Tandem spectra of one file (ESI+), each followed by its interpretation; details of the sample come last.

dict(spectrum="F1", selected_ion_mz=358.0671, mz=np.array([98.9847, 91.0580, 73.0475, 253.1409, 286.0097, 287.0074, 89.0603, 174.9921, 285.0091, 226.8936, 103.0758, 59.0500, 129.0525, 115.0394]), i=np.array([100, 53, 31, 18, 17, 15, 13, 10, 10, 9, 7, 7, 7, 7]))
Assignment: Fragments with one fitting formula: 115.0394 C5H7O3+, 103.0758 C5H11O2+, 89.0603 C4H9O2+. Eluted at 2.4 min.

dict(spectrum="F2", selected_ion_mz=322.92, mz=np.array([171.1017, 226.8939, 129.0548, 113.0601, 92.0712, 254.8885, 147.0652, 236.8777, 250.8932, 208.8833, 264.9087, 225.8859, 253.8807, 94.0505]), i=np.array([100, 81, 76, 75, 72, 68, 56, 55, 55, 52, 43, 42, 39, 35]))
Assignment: Fragments with one fitting formula: 113.0601 C6H9O2+, 92.0712 C3H10NO2+. Eluted at 2.4 min.

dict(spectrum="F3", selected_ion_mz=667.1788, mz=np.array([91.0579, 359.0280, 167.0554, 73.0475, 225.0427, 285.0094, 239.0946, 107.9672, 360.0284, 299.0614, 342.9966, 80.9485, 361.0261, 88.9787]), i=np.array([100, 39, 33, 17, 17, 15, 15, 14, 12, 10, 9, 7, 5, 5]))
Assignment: Likely siloxane background ion. (p = 0.95). Eluted at 2.5 min.

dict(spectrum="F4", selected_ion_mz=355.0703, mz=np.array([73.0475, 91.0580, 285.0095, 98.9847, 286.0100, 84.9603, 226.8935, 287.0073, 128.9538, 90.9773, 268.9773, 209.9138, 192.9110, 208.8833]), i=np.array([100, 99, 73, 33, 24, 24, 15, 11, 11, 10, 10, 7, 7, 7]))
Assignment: Likely siloxane background ion. (p = 0.95). Eluted at 2.5 min.

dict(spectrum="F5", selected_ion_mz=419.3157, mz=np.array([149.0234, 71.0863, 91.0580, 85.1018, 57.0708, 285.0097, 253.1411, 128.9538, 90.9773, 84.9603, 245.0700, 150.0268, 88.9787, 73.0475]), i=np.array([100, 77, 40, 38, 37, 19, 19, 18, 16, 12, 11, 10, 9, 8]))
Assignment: Fragments with one fitting formula: 85.1018 C6H13+, 71.0863 C5H11+. Eluted at 2.5 min.

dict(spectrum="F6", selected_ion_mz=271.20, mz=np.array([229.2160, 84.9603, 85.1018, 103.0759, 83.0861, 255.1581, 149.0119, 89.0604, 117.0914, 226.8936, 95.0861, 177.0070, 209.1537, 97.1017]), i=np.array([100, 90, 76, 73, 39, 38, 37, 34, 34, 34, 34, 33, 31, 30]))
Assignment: Fragments with one fitting formula: 117.0914 C6H13O2+, 103.0759 C5H11O2+, 89.0604 C4H9O2+, 85.1018 C6H13+. Often a marker: 89.0604 (polyethylene glycol unit); isomers are possible. Eluted at 2.5 min.

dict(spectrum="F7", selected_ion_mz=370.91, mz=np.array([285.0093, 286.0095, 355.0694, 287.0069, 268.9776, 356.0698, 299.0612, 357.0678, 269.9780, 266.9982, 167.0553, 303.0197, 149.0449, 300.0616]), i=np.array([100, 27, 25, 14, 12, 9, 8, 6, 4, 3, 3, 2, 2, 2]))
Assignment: Likely siloxane background ion. (p = 0.95). Eluted at 2.6 min.

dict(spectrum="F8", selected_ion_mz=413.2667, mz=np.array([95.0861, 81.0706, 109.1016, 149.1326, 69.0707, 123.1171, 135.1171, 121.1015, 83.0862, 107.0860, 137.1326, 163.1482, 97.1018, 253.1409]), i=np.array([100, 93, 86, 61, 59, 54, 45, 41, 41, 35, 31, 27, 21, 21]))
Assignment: Fragments with one fitting formula: 163.1482 C12H19+, 149.1326 C11H17+, 137.1326 C10H17+, 135.1171 C10H15+, 123.1171 C9H15+, 121.1015 C9H13+, 109.1016 C8H13+, 107.0860 C8H11+, 97.1018 C7H13+, 95.0861 C7H11+, 83.0862 C6H11+, 81.0706 C6H9+, 69.0707 C5H9+. Eluted at 2.5 min.

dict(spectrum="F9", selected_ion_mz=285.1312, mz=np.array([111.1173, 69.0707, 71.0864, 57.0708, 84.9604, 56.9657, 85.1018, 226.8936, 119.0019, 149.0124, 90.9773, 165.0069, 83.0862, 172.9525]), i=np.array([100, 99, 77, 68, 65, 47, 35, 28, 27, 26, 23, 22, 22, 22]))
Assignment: Fragments with one fitting formula: 111.1173 C8H15+, 85.1018 C6H13+, 83.0862 C6H11+, 71.0864 C5H11+, 69.0707 C5H9+. Eluted at 2.6 min.

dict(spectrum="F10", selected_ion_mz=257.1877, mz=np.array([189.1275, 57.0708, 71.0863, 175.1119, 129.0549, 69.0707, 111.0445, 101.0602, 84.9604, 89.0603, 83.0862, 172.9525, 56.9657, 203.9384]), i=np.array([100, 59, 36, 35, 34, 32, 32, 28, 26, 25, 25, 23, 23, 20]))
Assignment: Fragments with one fitting formula: 129.0549 C6H9O3+, 111.0445 C6H7O2+, 101.0602 C5H9O2+, 89.0603 C4H9O2+, 83.0862 C6H11+, 71.0863 C5H11+, 69.0707 C5H9+. Often a marker: 89.0603 (polyethylene glycol unit); isomers are possible. Eluted at 2.6 min.

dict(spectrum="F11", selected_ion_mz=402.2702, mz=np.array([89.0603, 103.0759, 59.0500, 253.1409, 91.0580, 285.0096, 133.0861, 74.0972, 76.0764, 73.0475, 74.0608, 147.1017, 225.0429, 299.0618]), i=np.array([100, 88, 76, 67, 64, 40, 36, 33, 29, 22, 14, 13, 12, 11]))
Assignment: Fragments with one fitting formula: 133.0861 C6H13O3+, 103.0759 C5H11O2+, 89.0603 C4H9O2+, 76.0764 C3H10NO+, 74.0972 C4H12N+, 74.0608 C3H8NO+, 59.0500 C3H7O+. Often a marker: 133.0861 (polyethylene glycol unit), 89.0603 (polyethylene glycol unit); isomers are possible. Eluted at 2.5 min.

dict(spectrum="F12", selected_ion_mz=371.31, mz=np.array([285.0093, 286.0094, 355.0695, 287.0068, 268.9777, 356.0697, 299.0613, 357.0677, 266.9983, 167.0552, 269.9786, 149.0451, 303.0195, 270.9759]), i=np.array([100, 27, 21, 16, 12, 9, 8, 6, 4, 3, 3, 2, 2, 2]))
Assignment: Likely siloxane background ion. (p = 0.95). Eluted at 2.6 min.

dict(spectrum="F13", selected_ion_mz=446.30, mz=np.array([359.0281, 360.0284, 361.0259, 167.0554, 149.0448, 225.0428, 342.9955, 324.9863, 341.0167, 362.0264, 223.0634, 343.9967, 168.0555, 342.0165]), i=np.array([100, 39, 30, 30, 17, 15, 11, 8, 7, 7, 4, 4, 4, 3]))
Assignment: Likely siloxane background ion. (p = 0.95). Eluted at 2.4 min.

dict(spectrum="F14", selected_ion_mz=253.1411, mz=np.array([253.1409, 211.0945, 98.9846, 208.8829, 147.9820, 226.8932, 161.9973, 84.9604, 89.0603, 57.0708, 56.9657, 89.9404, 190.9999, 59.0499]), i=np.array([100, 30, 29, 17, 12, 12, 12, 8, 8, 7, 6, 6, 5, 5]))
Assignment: Fragments with one fitting formula: 89.0603 C4H9O2+, 59.0499 C3H7O+. Often a marker: 89.0603 (polyethylene glycol unit); isomers are possible. Eluted at 2.4 min.

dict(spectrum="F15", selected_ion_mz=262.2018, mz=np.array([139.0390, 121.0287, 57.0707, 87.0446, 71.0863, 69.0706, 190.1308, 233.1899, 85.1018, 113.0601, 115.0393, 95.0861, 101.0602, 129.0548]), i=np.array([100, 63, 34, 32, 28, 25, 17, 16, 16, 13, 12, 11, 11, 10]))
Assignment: Fragments with one fitting formula: 101.0602 C5H9O2+, 87.0446 C4H7O2+, 85.1018 C6H13+, 71.0863 C5H11+, 69.0706 C5H9+, 57.0707 C4H9+. Eluted at 2.6 min.

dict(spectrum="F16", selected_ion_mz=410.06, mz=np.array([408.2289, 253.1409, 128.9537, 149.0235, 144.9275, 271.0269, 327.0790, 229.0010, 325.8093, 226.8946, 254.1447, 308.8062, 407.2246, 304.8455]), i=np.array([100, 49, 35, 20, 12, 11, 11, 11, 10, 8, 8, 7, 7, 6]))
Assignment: Likely inorganic or metal-containing ion. (p = 0.65). Eluted at 2.6 min.

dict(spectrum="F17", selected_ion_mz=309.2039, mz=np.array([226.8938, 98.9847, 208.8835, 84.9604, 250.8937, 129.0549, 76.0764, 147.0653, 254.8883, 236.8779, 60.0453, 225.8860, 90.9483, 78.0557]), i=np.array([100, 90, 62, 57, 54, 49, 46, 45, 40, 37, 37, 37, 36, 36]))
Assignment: Fragments with one fitting formula: 129.0549 C6H9O3+, 78.0557 C2H8NO2+, 76.0764 C3H10NO+, 60.0453 C2H6NO+. Eluted at 2.6 min.

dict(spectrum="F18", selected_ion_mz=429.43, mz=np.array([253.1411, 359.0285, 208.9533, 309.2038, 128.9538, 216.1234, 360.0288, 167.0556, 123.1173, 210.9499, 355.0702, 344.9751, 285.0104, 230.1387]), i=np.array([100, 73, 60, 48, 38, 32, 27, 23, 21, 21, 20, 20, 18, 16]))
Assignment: Fragments with one fitting formula: 123.1173 C9H15+. Eluted at 2.5 min.

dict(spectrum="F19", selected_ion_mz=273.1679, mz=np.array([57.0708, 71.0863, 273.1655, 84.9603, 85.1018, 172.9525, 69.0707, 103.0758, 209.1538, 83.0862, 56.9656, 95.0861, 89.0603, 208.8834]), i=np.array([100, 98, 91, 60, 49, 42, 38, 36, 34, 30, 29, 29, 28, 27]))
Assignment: Fragments with one fitting formula: 103.0758 C5H11O2+, 95.0861 C7H11+, 89.0603 C4H9O2+, 85.1018 C6H13+, 83.0862 C6H11+, 71.0863 C5H11+, 69.0707 C5H9+. Often a marker: 89.0603 (polyethylene glycol unit); isomers are possible. Eluted at 2.5 min.

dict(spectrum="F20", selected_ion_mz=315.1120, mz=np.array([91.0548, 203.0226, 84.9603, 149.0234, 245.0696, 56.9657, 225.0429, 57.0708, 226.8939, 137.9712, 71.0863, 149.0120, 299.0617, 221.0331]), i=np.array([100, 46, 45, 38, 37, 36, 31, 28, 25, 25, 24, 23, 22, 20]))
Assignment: Fragments with one fitting formula: 91.0548 C7H7+, 71.0863 C5H11+. Often a marker: 91.0548 (benzyl or tropylium); isomers are possible. Eluted at 2.5 min.

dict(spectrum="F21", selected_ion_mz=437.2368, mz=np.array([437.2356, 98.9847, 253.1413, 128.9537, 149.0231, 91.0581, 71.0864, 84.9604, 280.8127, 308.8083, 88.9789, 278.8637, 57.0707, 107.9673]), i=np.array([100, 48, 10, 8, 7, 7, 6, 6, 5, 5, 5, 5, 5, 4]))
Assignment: Fragments with one fitting formula: 57.0707 C4H9+. Eluted at 2.4 min.

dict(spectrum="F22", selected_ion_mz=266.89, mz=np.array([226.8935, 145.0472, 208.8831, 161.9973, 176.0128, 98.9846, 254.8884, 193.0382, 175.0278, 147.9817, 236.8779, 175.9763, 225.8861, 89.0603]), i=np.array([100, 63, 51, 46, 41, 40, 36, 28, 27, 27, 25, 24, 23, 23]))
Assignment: Unknown. Eluted at 2.4 min.

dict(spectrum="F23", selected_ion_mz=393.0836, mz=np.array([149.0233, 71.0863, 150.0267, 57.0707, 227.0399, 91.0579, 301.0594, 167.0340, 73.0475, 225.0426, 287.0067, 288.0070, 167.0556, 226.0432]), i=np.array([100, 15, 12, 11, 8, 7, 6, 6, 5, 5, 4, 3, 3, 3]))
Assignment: Fragments with one fitting formula: 71.0863 C5H11+, 57.0707 C4H9+. Eluted at 2.6 min.

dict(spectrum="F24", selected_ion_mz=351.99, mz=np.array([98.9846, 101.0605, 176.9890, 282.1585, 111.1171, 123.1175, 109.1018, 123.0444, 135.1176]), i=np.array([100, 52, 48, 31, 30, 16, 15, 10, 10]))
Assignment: Fragments with one fitting formula: 135.1176 C10H15+, 123.1175 C9H15+, 123.0444 C7H7O2+, 111.1171 C8H15+, 109.1018 C8H13+, 101.0605 C5H9O2+. Eluted at 2.6 min.

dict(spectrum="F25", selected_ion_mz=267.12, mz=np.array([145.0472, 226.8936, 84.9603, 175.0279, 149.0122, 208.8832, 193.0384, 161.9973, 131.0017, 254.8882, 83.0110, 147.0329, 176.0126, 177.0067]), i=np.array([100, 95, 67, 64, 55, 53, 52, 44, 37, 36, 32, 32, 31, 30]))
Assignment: Unassigned. Eluted at 2.5 min.

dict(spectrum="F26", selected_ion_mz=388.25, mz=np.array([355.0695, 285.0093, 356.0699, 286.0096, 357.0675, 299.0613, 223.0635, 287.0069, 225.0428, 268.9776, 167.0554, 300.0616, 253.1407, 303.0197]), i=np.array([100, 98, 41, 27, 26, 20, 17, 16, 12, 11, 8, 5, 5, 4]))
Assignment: Likely siloxane background ion. (p = 0.95). Eluted at 2.4 min.

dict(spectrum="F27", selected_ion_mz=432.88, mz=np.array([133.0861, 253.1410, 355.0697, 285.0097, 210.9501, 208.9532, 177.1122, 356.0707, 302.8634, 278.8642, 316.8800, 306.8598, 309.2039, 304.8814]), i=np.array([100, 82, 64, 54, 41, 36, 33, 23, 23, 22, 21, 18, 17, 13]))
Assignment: Fragments with one fitting formula: 133.0861 C6H13O3+. Often a marker: 133.0861 (polyethylene glycol unit); isomers are possible. Eluted at 2.4 min.

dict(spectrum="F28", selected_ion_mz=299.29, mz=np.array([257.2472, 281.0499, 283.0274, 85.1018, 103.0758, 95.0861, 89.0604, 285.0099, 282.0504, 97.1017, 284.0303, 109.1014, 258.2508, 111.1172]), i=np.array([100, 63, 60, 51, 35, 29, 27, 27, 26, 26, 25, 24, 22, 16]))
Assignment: Fragments with one fitting formula: 97.1017 C7H13+, 95.0861 C7H11+, 89.0604 C4H9O2+, 85.1018 C6H13+. Often a marker: 89.0604 (polyethylene glycol unit); isomers are possible. Eluted at 2.7 min.

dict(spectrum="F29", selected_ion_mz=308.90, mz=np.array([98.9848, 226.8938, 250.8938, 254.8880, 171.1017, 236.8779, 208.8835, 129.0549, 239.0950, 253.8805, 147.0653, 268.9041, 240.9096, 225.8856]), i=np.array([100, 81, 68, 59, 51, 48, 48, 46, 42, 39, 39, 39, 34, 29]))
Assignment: Not annotated. Eluted at 2.5 min.

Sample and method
Organism: Theonella swinhoei
Mass spectrometer: Q Exactive
Preparation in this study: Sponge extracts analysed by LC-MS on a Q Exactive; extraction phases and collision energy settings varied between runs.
Title: Theonella swinhoei (white chemotype)
